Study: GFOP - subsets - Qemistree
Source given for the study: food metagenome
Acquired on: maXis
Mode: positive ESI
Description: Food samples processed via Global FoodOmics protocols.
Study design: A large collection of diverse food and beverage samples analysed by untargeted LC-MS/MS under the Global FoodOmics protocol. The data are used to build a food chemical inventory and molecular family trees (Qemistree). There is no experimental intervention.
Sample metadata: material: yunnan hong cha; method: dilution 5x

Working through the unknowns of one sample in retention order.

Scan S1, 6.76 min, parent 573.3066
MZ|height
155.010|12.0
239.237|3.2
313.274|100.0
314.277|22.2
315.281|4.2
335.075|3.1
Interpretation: Main product ions: 313.274 C19H37O3+, 155.010 C3H8O5P+. Likely the lipid LPI 16:0 (C25H49O12P, [M+H]+). Confidence 0.90.

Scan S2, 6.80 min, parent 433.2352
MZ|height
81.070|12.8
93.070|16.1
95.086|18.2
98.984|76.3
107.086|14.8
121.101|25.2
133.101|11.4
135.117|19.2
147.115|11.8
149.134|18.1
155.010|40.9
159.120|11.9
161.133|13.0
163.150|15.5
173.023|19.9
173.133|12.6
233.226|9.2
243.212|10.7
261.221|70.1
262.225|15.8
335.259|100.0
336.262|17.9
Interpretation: Peaks explained: 335.259 C21H35O3+, 261.221 C18H29O+, 155.010 C3H8O5P+, 135.117 C10H15+, 121.101 C9H13+, 98.984 H4O4P+. C21H38O7P+; most likely C21H37O7P as [M+H]+. No structure assigned. Confidence 0.89.

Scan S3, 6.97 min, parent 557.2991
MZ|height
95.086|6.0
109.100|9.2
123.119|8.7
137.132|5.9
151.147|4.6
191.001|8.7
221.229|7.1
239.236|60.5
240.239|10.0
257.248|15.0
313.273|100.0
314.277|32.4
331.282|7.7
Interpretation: Fragment formulas: 313.273 C19H37O3+, 239.236 C16H31O+. A weak lead: SQMG 16:0, C25H48O11S, [M+H]+. Confidence 0.66.

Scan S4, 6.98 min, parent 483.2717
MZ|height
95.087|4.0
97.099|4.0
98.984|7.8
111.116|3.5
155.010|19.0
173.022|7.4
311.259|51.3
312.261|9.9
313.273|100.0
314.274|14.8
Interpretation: Fragments: 313.273 C19H37O3+, 311.259 C19H35O3+. A weak lead: LPG 16:1, C22H43O9P, [M+H]+. Confidence 0.55.

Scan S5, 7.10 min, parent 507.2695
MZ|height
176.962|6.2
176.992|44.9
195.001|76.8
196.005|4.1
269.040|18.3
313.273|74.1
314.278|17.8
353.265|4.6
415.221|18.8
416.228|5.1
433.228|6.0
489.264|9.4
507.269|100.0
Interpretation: Fragments: 313.273 C19H37O3+, 176.992 C3H7NaO5P+. Composition C22H45NaO9P+; not identified further. Confidence 1.00.

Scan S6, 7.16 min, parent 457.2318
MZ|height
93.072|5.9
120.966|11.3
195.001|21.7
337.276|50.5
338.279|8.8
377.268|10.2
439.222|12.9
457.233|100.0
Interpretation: Composition C21H39NaO7P+; not identified further. Another ion of the same compound would help confirm this.

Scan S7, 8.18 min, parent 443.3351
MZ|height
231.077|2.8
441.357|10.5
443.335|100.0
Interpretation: Ion formula probably C23H48NaO6+. Another ion of the same compound would help confirm this.

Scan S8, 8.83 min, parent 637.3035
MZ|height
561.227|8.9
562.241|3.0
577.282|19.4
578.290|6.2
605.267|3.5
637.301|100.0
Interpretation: Ion formula probably C37H41N4O6+. Confidence 0.67.
Ranked candidates for C37H40N4O6 [M+H]+: C=Cc1c(C)c2cc3[nH]c(cc4nc(c(CC(=O)OC)c5nc(cc1[nH]2)C(C)=C5C(=O)OC)C(CCC(=O)OC)C4C)c(C)c3C=C (0.40); C=Cc1c(C)c2cc3nc(c(CC(=O)OC)c4nc(cc5[nH]c(cc1[nH]2)c(C)c5CC)C(C)=C4C(=O)OC)C(=CCC(=O)OC)C3C (0.15); none of these (0.45)

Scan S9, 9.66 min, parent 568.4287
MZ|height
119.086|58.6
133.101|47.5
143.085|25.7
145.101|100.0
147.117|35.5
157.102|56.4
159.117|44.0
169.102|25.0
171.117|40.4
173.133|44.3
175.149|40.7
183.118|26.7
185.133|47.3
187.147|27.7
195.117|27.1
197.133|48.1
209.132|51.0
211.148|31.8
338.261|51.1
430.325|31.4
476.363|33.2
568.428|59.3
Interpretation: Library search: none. Formula: undetermined. Small ions: 173.133 C13H17+, 171.117 C13H15+, 159.117 C12H15+, 157.102 C12H13+, 147.117 C11H15+, 145.101 C11H13+, 133.101 C10H13+, 119.086 C9H11+.

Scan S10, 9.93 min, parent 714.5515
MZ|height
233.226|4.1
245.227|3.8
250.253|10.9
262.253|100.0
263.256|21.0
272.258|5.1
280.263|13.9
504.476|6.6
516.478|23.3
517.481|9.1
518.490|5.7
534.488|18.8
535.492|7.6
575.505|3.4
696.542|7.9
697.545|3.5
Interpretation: Assigned ions: 516.478 C34H62NO2+, 262.253 C18H32N+. A weak lead: HexCer 34:2;O3, C40H75NO9, [M+H]+. Confidence 0.53.

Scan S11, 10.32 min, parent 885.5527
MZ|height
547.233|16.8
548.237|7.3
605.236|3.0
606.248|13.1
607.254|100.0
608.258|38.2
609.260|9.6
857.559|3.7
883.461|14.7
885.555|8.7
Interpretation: Peaks explained: 607.254 C35H35N4O6+, 547.233 C33H31N4O4+. C55H73N4O6+; most likely C55H72N4O6 as [M+H]+. No structure assigned. Confidence 0.89.
Ranked candidates for C55H72N4O6 [M+H]+: C=CC1=C(C)C2=NC1=CC1=NC(=C(CC)C1=CO)C=c1[nH]c3c(c1C)C(=O)C(C(=O)OC)C=3C1=NC(=C2)C(C)C1CCC(=O)OCC=C(C)CCCC(C)CCCC(C)CCCC(C)C (0.30); C=CC1=C(C)C2=NC1=CC1=NC(=CC3=NC4=C(C5=NC(=C2)C(C)C5CCC(=O)OCC=C(C)CCCC(C)CCCC(C)CCCC(C)C)C(O)(C(=O)OC)C(=O)C4=C3C)C(CC)=C1C (0.07); C=CC1=C2C=C3N=C(C=c4[nH]c5c(c4C)C(=O)C(C(=O)OC)C=5C4=NC(=CC(=N2)C1=CO)C(C)C4CCC(=O)OCC=C(C)CCCC(C)CCCC(C)CCCC(C)C)C(CC)=C3C (0.04); none of these (0.59)

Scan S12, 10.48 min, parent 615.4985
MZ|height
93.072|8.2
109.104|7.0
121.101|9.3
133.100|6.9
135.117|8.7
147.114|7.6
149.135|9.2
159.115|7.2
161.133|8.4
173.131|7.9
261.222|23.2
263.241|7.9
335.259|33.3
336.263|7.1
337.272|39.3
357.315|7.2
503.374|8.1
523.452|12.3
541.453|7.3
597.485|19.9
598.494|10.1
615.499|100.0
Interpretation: Composition C39H67O5+; not identified further.

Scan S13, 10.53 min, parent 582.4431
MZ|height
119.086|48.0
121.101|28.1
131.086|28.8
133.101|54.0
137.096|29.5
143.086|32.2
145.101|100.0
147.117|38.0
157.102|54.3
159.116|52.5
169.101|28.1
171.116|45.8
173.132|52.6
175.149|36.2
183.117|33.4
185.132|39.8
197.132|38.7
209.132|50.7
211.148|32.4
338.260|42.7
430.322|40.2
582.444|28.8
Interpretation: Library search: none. Formula: undetermined. Small ions: 173.132 C13H17+, 159.116 C12H15+, 157.102 C12H13+, 147.117 C11H15+, 145.101 C11H13+, 143.086 C11H11+, 133.101 C10H13+, 119.086 C9H11+.

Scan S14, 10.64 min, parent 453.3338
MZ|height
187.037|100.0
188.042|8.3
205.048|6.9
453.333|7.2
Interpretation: Ion formula probably C28H46NaO3+. Confidence 0.58.
Ranked candidates for C28H46O3 [M+Na]+: Cc1c(O)cc2c(c1C=O)OC(C)(CCCC(C)CCCC(C)CCCC(C)C)CC2 (0.11); Cc1cc(O)c(C=O)c2c1OC(C)(CCCC(C)CCCC(C)CCCC(C)C)CC2 (0.10); CC(=O)c1c(O)ccc2c1OC(C)(CCCC(C)CCCC(C)CCCC(C)C)CC2 (0.06); CC(=O)c1cc2c(cc1O)OC(C)(CCCC(C)CCCC(C)CCCC(C)C)CC2 (0.04); none of these (0.69)

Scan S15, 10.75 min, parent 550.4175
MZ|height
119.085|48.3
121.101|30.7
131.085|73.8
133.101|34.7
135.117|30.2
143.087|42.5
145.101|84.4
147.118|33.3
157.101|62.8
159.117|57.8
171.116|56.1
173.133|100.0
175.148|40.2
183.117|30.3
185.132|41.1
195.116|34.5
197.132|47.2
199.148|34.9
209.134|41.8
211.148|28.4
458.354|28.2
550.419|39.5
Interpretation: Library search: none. Formula: undetermined. Small ions: 159.117 C12H15+, 157.101 C12H13+, 145.101 C11H13+, 135.117 C10H15+, 133.101 C10H13+, 131.085 C10H11+, 121.101 C9H13+, 119.085 C9H11+.

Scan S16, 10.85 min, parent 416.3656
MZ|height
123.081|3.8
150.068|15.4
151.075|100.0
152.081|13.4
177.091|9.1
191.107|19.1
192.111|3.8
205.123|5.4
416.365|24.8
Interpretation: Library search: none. Ranked ion formulas (unconfirmed): C24H51NO2P+ (score 0.11, explains 70%).

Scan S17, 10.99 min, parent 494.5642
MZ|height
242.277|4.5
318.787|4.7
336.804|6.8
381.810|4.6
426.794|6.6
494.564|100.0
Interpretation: Reads as inorganic or metal-containing ion. Confidence 0.65.

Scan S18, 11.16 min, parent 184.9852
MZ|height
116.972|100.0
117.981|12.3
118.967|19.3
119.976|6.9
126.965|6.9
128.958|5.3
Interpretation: Reads as inorganic or metal-containing ion. Confidence 0.80.

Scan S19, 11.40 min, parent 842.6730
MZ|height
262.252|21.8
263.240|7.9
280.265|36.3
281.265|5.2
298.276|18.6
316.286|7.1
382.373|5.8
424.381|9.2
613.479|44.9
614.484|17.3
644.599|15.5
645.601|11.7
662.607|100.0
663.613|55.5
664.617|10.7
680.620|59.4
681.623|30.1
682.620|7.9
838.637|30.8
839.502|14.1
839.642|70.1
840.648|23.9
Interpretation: Composition C48H92NO10+; not identified further. A better scan would help confirm this.

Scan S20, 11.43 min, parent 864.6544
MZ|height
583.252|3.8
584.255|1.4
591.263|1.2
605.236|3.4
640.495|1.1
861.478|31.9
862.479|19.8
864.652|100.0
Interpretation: Composition C48H91NNaO10+; not identified further. Another ion of the same compound would help confirm this.

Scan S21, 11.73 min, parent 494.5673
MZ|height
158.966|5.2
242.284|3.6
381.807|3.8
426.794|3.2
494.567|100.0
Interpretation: Ion formula probably C34H72N+. A better scan would help confirm this.

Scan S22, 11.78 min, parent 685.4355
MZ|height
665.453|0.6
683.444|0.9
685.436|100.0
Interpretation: Ion formula probably C42H63NaO4P+. Another ion of the same compound would help confirm this.
